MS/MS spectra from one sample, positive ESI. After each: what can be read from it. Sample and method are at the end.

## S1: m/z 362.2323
{"ms2": [[91.054,0.24,"C7H7+"],[93.070,0.26,"C7H9+"],[95.085,0.18,"C7H11+"],[107.085,0.19,"C8H11+"],[111.080,0.12,"C7H11O+"],[119.085,0.16,"C9H11+"],[121.101,0.17,"C9H13+"],[136.112,0.29,"C9H14N+"],[147.081,0.14,"C10H11O+"],[149.096,0.15,"C10H13O+"],[150.127,0.13,"C10H16N+"],[161.096,0.13,"C11H13O+"],[162.127,0.13,"C11H16N+"],[174.127,0.11,"C12H16N+"],[178.122,0.28,"C11H16NO+"],[180.138,0.11,"C11H18NO+"],[189.091,0.12,"C12H13O2+"],[206.154,0.21,"C13H20NO+"],[321.169,0.15],[344.223,0.40],[345.169,0.12],[362.234,1.00,"C21H32NO4+ precursor"]]}
Annotation: C21H32NO4+; most likely C21H31NO4 as [M+H]+. No structure assigned. RT 7.0 min.

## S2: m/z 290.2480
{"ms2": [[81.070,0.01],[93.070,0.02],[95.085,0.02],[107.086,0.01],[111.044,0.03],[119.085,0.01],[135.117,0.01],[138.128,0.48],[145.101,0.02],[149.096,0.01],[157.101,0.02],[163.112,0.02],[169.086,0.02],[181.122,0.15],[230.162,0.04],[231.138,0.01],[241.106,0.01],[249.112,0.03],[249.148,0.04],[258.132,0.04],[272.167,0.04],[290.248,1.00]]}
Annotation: Low-mass fragments fit 163.112 C11H15O+, 138.128 C9H16N+. RT 7.3 min.

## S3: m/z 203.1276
{"ms2": [[79.054,0.07,"C6H7+"],[81.070,0.06,"C6H9+"],[83.086,0.19,"C6H11+"],[93.070,0.07,"C7H9+"],[97.101,0.78,"C7H13+"],[107.085,0.29,"C8H11+ (loss of C2H8O4)"],[109.101,0.02],[111.080,0.03],[125.096,1.00,"C8H13O+ (loss of C2H6O3)"],[130.046,0.05],[135.080,0.22,"C9H11O+ (loss of CH8O3)"],[139.051,0.11],[143.106,0.02],[147.055,0.03],[148.057,0.06],[153.091,0.17,"C9H13O2+ (loss of CH6O2)"],[157.122,0.07,"C9H17O2+ (loss of CH2O2)"],[162.067,0.06],[171.101,0.04,"C9H15O3+ (loss of CH4O)"],[189.112,0.04],[203.128,0.36,"C10H19O4+ precursor"]]}
Annotation: [M+H]+ of C10H18O4; a weak lead is COC(=O)CCCCCCCC(=O)O or something close to it. RT 7.0 min.
Structure candidates for C10H18O4 [M+H]+, most likely first: COC(=O)CCCCCCCC(=O)O, p=0.38; Sebacic acid, O=C(O)CCCCCCCCC(=O)O, p=0.09; none of these, p=0.53

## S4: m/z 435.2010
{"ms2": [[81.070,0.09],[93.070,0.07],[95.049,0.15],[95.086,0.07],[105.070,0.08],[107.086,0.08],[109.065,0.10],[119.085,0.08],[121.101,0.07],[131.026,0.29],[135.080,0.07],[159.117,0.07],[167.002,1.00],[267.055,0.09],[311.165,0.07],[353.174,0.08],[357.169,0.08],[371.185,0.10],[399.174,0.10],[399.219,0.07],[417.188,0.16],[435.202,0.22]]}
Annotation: C23H31O8+; most likely C23H30O8 as [M+H]+. No structure assigned. Much of the strong signal is not assigned to this ion. RT 7.3 min.

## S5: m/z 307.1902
{"ms2": [[107.085,0.26,"C8H11+"],[119.085,0.23,"C9H11+"],[125.096,0.35,"C8H13O+"],[145.101,0.25,"C11H13+"],[151.075,0.43,"C9H11O2+"],[159.117,0.29,"C12H15+"],[169.122,0.28,"C10H17O2+"],[187.112,0.28,"C13H15O+"],[189.127,0.25,"C13H17O+"],[201.127,0.24,"C14H17O+"],[229.122,0.23,"C15H17O2+ (loss of C3H10O2)"],[231.138,0.40,"C15H19O2+ (loss of C3H8O2)"],[243.138,0.34,"C16H19O2+ (loss of C2H8O2)"],[261.149,0.29,"C16H21O3+ (loss of C2H6O)"],[261.185,0.24,"C17H25O2+ (loss of CH2O2)"],[271.134,0.23],[271.170,0.32,"C18H23O2+ (loss of 2 H2O)"],[275.139,0.38],[289.144,0.50],[289.181,0.62],[290.182,0.28],[307.191,1.00,"C18H27O4+ precursor"]]}
Annotation: The ion is C18H27O4+. RT 7.2 min.

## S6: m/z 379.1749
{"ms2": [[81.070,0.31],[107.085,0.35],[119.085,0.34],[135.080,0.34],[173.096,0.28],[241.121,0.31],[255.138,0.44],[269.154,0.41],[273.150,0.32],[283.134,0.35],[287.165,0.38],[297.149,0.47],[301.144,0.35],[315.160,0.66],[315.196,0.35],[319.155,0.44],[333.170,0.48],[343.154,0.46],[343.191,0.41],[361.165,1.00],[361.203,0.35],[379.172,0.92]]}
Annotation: Losses from the precursor: H2O to 361.165, 2 H2O to 343.154, CH2O2 to 333.170, CH2O2 + H2O to 315.160. Low-mass fragments fit 135.080 C9H11O+, 119.085 C9H11+, 107.085 C8H11+, 81.070 C6H9+. RT 7.2 min.

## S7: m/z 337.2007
{"ms2": [[81.070,0.37,"C6H9+"],[93.070,0.36,"C7H9+"],[107.085,0.41,"C8H11+"],[119.085,0.45,"C9H11+"],[133.101,0.43,"C10H13+"],[145.101,0.37,"C11H13+"],[157.101,0.40,"C12H13+"],[159.117,0.39,"C12H15+"],[171.117,0.48,"C13H15+"],[175.111,0.36,"C12H15O+"],[185.132,0.35,"C14H17+"],[231.138,0.48,"C15H19O2+"],[245.154,0.59,"C16H21O2+ (loss of C3H8O3)"],[255.138,0.35,"C17H19O2+ (loss of C2H10O3)"],[259.133,0.36,"C16H19O3+ (loss of C3H10O2)"],[273.148,0.74,"C17H21O3+ (loss of C2H8O2)"],[273.185,0.51,"C18H25O2+ (loss of CH2O2 + H2O)"],[291.159,0.62,"C17H23O4+ (loss of C2H6O)"],[301.143,0.50],[319.153,1.00],[319.190,0.41,"C19H27O4+ (loss of H2O)"],[337.200,0.96,"C19H29O5+ precursor"]]}
Annotation: The ion is C19H29O5+. This ion alone may not settle the call. RT 7.2 min.

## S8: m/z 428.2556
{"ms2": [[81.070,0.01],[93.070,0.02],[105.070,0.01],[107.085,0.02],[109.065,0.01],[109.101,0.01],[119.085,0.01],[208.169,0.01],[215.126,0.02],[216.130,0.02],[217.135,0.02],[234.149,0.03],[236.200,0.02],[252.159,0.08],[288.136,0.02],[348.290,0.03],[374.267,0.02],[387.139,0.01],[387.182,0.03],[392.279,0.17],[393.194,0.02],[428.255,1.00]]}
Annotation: Losses from the precursor: HCl to 392.279, HPO3 to 348.290. Low-mass fragments fit 119.085 C9H11+, 109.101 C8H13+, 109.065 C7H9O+, 107.085 C8H11+, 105.070 C8H9+, 93.070 C7H9+, 81.070 C6H9+. RT 7.0 min.

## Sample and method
Source given for the study: environmental samples
Mass spectrometer: Q Exactive
Preparation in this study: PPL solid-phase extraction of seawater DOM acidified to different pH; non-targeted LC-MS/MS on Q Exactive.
Sample: extract: PPL solid-phase extraction at pH 5; treatment: sample pH 5 before extraction; setting: coastal pier, seawater; material: seawater dissolved organic matter
Project: Non-targted LC-MS/MS of SIO Pier DOM samples pH-opti
